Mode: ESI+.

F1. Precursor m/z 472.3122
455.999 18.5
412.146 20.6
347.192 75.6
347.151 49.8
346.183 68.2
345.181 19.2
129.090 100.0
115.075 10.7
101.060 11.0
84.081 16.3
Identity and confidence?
Composition C21H46NO10+; not identified further. This scan alone may not settle the call. RT 363 s.

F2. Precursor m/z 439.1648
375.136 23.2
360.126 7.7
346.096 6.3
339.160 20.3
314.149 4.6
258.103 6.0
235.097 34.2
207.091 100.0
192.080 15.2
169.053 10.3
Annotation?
Likely formula C22H23ClN6O2 ([M+H]+, ion C22H24ClN6O2+). Class: Azoles. Estimated probability 0.99. RT 366 s.
Structure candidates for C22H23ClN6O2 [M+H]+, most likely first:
  CCCC(O)c1nc(Cl)c(CO)n1Cc1ccc(-c2ccccc2-c2nn[nH]n2)cc1 16%
  CC(O)CCc1nc(Cl)c(CO)n1Cc1ccc(-c2ccccc2-c2nn[nH]n2)cc1 14%
  not listed 70%
Annotated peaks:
  169.053 C8H10ClN2+
  192.080 C14H10N+
  207.091 C14H11N2+
  235.097 C14H11N4+
  258.103 C16H17ClN+

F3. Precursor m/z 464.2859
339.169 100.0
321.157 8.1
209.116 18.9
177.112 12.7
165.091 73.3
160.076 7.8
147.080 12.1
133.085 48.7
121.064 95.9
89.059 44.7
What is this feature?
Composition C22H42NO9+; not identified further. Class: Phenol ethers. This scan alone may not settle the call. Estimated probability 0.97. RT 366 s.
Annotated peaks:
  89.059 C4H9O2+
  121.064 C8H9O+
  133.085 C6H13O3+
  147.080 C10H11O+
  160.076 C10H10NO+
  165.091 C10H13O2+
  177.112 C8H17O4+
  209.116 C12H17O3+

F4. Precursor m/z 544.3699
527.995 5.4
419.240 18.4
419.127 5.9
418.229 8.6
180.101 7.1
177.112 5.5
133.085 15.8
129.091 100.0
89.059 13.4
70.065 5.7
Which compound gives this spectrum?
Best ion formula, uncertain: C25H54NO11+. Estimated probability 0.57. RT 369 s.
Annotated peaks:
  70.065 C4H8N+
  89.059 C4H9O2+
  129.091 C7H13O2+
  133.085 C6H13O3+
  177.112 C8H17O4+
  180.101 C10H14NO2+

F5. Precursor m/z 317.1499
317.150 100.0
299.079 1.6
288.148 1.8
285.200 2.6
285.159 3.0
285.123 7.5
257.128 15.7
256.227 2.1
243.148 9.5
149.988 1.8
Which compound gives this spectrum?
Likely formula C17H20N2O4 ([M+H]+, ion C17H21N2O4+). RT 371 s.

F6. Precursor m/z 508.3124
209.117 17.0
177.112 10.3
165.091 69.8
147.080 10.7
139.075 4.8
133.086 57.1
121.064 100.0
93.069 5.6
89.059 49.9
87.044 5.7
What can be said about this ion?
Likely OCCOCCOCCOCCOCCOCCOCCOCCOCCOc1ccccc1 (C24H42O10, [M+NH4]+). Class: Phenol ethers. Estimated probability 0.76. RT 372 s.
Structure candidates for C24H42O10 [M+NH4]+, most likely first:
  OCCOCCOCCOCCOCCOCCOCCOCCOCCOc1ccccc1 76%
  not listed 24%
Annotated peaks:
  87.044 C4H7O2+
  89.059 C4H9O2+ (piece *CCOCCO)
  93.069 C7H9+
  121.064 C8H9O+ (piece *CCOc1ccccc1)
  133.086 C6H13O3+ (piece *CCOCCOCCO)
  139.075 C8H11O2+ (piece *OCCOc1ccccc1)
  147.080 C10H11O+
  165.091 C10H13O2+ (piece *CCOCCOc1ccccc1)
  177.112 C8H17O4+ (piece *CCOCCOCCOCCO)
  209.117 C12H17O3+ (piece *CCOCCOCCOc1ccccc1)

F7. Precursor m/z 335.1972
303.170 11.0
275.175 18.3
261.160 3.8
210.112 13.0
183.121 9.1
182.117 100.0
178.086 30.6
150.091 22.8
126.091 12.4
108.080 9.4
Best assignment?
Likely formula C18H26N2O4 ([M+H]+, ion C18H27N2O4+). Estimated probability 0.85. RT 376 s.
Annotated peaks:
  108.080 C7H10N+
  126.091 C7H12NO+
  150.091 C9H12NO+
  178.086 C10H12NO2+
  182.117 C10H16NO2+
  210.112 C11H16NO3+
  275.175 C16H23N2O2+ (loss of C2H4O2)
  303.170 C17H23N2O3+ (loss of CH4O)

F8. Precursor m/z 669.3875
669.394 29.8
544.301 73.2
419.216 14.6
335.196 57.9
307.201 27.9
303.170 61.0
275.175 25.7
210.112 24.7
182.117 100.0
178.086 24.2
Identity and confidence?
Best ion formula, uncertain: C36H53N4O8+. Estimated probability 0.84. RT 376 s.
Annotated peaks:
  178.086 C10H12NO2+
  182.117 C10H16NO2+
  210.112 C11H16NO3+
  275.175 C16H23N2O2+
  303.170 C17H23N2O3+
  307.201 C17H27N2O3+
  335.196 C18H27N2O4+
  419.216 C22H31N2O6+
  544.301 C29H42N3O7+

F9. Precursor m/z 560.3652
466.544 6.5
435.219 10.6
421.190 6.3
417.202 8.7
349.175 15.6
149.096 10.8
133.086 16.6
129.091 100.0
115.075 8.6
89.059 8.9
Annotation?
Best ion formula, uncertain: C25H54NO12+. Estimated probability 0.57. RT 376 s.
Annotated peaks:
  89.059 C4H9O2+
  115.075 C6H11O2+
  129.091 C7H13O2+
  133.086 C6H13O3+
  149.096 C10H13O+

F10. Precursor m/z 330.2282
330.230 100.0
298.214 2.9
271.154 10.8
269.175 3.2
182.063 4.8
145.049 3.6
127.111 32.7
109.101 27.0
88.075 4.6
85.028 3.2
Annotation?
Precursor loses C3H9N to 271.154. Small ions: 145.049 C6H9O4+, 127.111 C8H15O+, 109.101 C8H13+, 88.075 C4H10NO+, 85.028 C4H5O2+. RT 378 s.

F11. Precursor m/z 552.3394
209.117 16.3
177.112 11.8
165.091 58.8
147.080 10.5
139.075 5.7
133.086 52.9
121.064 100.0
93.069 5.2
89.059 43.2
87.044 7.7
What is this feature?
Likely OCCOCCOCCOCCOCCOCCOCCOCCOCCOCCOc1ccccc1 (C26H46O11, [M+NH4]+). Class: Phenol ethers. Estimated probability 0.74. RT 379 s.
Structure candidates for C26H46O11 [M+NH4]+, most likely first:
  OCCOCCOCCOCCOCCOCCOCCOCCOCCOCCOc1ccccc1 74%
  not listed 26%
Annotated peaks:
  87.044 C4H7O2+
  89.059 C4H9O2+ (piece *CCOCCO)
  93.069 C7H9+
  121.064 C8H9O+ (piece *CCOc1ccccc1)
  133.086 C6H13O3+ (piece *CCOCCOCCO)
  139.075 C8H11O2+ (piece *OCCOc1ccccc1)
  147.080 C10H11O+
  165.091 C10H13O2+ (piece *CCOCCOc1ccccc1)
  177.112 C8H17O4+ (piece *CCOCCOCCOCCO)
  209.117 C12H17O3+ (piece *CCOCCOCCOc1ccccc1)

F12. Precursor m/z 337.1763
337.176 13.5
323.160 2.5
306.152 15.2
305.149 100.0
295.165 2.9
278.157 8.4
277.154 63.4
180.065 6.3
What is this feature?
Best ion formula, uncertain: C17H25N2O5+. Estimated probability 0.77. RT 382 s.
Annotated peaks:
  180.065 C9H10NO3+
  277.154 C15H21N2O3+ (loss of C2H4O2)
  305.149 C16H21N2O4+ (loss of CH4O)
  337.176 C17H25N2O5+ precursor

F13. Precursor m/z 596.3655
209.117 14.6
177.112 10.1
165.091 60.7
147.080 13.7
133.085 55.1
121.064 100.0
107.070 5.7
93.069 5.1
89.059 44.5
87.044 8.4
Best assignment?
Likely OCCOCCOCCOCCOCCOCCOCCOCCOCCOCCOCCOc1ccccc1 (C28H50O12, [M+NH4]+). Estimated probability 0.76. RT 384 s.
Structure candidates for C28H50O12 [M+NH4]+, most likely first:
  OCCOCCOCCOCCOCCOCCOCCOCCOCCOCCOCCOc1ccccc1 76%
  not listed 24%
Annotated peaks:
  87.044 C4H7O2+
  89.059 C4H9O2+ (piece *CCOCCO)
  93.069 C7H9+
  107.070 C4H11O3+ (piece *OCCOCCO)
  121.064 C8H9O+ (piece *CCOc1ccccc1)
  133.085 C6H13O3+ (piece *CCOCCOCCO)
  147.080 C10H11O+
  165.091 C10H13O2+ (piece *CCOCCOc1ccccc1)
  177.112 C8H17O4+ (piece *CCOCCOCCOCCO)
  209.117 C12H17O3+ (piece *CCOCCOCCOc1ccccc1)

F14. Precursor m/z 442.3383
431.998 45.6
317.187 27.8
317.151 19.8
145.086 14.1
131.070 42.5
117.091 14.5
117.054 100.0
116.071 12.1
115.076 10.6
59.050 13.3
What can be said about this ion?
[M+NH4]+ of C21H44O8; best candidate, uncertain: PPG (7), CC(O)COC(C)COC(C)COC(C)COC(C)COC(C)COC(C)CO. This scan alone may not settle the call. Estimated probability 0.60. RT 385 s.
Structure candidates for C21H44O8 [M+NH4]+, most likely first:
  PPG (7), CC(O)COC(C)COC(C)COC(C)COC(C)COC(C)COC(C)CO 60%
  not listed 40%
Annotated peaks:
  59.050 C3H7O+
  115.076 C6H11O2+
  117.054 C5H9O3+
  117.091 C6H13O2+
  131.070 C6H11O3+
  145.086 C7H13O3+

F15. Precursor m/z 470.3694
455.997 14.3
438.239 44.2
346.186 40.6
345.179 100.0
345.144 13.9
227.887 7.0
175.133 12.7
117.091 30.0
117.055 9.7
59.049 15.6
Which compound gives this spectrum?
Composition C23H52NO8+; not identified further. This scan alone may not settle the call. RT 388 s.

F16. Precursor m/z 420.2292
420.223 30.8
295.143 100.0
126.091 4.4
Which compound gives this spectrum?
Best ion formula, uncertain: C25H30N3O3+. Estimated probability 0.81. RT 391 s.
Annotated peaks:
  126.091 C7H12NO+
  295.143 C18H19N2O2+
  420.223 C25H30N3O3+ precursor

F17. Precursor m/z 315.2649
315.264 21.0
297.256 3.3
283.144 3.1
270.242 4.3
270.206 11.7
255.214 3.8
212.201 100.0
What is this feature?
Best ion formula, uncertain: C17H35N2O3+. Estimated probability 0.77. RT 393 s.
Annotated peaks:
  212.201 C13H26NO+
  270.206 C15H28NO3+ (loss of C2H7N)
  270.242 C16H32NO2+ (loss of CH3NO)
  315.264 C17H35N2O3+ precursor

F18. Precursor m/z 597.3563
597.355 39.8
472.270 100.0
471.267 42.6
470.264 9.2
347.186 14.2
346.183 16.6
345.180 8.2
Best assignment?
Likely formula C33H46N4O6 ([M+H]+, ion C33H47N4O6+). The selected precursor is its M+2 isotope peak. Estimated probability 0.74. RT 394 s.

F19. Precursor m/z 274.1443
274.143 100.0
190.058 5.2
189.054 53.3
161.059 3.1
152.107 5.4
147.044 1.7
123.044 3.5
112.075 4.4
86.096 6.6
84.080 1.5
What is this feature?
[M+H]+ of C16H19NO3; best candidate, uncertain: O=C(C=CC=Cc1ccc(O)c(O)c1)N1CCCCC1. Class: Piperidines. Estimated probability 0.66. RT 395 s.
Structure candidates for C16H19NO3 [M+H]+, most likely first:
  O=C(C=CC=Cc1ccc(O)c(O)c1)N1CCCCC1 66%
  not listed 34%
Annotated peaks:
  86.096 C5H12N+
  112.075 C6H10NO+
  123.044 C7H7O2+
  152.107 C9H14NO+
  161.059 C10H9O2+
  189.054 C11H9O3+ (loss of C5H11N)
  274.143 C16H20NO3+ precursor

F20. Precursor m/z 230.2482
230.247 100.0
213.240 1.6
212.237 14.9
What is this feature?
Likely formula C14H31NO ([M+H]+, ion C14H32NO+). Estimated probability 0.97. RT 395 s.
Annotated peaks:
  212.237 C14H30N+ (loss of H2O)
  230.247 C14H32NO+ precursor

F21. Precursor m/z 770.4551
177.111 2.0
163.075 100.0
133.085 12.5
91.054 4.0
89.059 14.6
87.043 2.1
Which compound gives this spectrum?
Small ions: 133.085 C6H13O3+, 89.059 C4H9O2+. RT 399 s.

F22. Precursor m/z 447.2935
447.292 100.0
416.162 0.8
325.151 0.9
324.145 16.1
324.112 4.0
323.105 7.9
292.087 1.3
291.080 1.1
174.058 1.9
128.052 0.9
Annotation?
Composition C21H44NaO8+; not identified further. This ion alone may not settle the call. RT 400 s.

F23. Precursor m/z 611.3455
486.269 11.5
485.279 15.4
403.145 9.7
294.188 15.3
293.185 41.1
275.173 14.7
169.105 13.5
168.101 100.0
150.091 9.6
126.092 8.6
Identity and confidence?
Likely formula C33H46N4O7 ([M+H]+, ion C33H47N4O7+). This scan alone may not settle the call. Estimated probability 0.80. RT 405 s.
Annotated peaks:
  126.092 C7H12NO+
  150.091 C9H12NO+
  168.101 C9H14NO2+
  293.185 C16H25N2O3+
  485.279 C31H37N2O3+
  486.269 C27H38N2O6+•

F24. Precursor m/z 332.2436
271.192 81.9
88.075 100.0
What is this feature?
Best ion formula, uncertain: C17H34NO5+. Estimated probability 0.81. RT 406 s.
Annotated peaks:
  88.075 C4H10NO+

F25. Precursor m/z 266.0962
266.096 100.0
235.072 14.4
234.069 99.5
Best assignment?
Best ion formula, uncertain: C12H16N3O2S+. Estimated probability 0.89. RT 407 s.
Annotated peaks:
  234.069 C11H12N3OS+ (loss of CH4O)
  266.096 C12H16N3O2S+ precursor

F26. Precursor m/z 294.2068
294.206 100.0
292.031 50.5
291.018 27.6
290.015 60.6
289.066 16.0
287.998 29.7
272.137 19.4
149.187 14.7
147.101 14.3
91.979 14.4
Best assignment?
Best ion formula, uncertain: C17H28NO3+. RT 407 s.

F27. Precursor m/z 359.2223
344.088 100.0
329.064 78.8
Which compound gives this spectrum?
Composition C22H31O4+; not identified further. This scan alone may not settle the call. RT 408 s.

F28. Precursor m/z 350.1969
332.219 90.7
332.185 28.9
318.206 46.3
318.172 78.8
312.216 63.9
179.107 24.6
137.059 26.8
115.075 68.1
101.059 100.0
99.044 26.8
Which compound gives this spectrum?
Best ion formula, uncertain: C19H28NO5+. This scan alone may not settle the call. RT 409 s.

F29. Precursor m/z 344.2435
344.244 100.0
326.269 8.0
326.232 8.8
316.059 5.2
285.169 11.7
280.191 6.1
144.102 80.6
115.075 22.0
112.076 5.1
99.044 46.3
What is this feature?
Precursor loses H2O to 326.232, C3H9N to 285.169. Formula candidates: C18H34NO5+ (score 0.92, explains 48%). If right, neutral C18H33NO5, [M+H]+. If C18H34NO5+: assigned ions: 285.169 C15H25O5+, 144.102 C7H14NO2+, 115.075 C6H11O2+, 112.076 C6H10NO+, 99.044 C5H7O2+. RT 412 s.

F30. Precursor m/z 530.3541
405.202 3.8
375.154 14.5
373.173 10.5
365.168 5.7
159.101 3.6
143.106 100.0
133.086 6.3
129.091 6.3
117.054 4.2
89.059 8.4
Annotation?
Best ion formula, uncertain: C24H52NO11+. Estimated probability 0.51. RT 415 s.
Annotated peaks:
  89.059 C4H9O2+
  117.054 C5H9O3+
  129.091 C7H13O2+
  133.086 C6H13O3+
  143.106 C8H15O2+

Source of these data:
Source given for the study: environmental samples
Acquired on: LTQ Orbitrap Elite
Study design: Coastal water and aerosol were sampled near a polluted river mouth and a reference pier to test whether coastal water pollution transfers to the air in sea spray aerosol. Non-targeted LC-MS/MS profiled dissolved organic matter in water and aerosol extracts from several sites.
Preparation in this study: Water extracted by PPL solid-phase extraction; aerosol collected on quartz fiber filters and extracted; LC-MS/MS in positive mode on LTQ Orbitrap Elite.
Extract: PPL solid-phase extraction
Material: seawater or river water
Method: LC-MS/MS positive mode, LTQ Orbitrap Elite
Setting: river water (Tijuana River)
Site: Tijuana River
Latitude and longitude as deposited: 32.55 N, 117.08 W
Data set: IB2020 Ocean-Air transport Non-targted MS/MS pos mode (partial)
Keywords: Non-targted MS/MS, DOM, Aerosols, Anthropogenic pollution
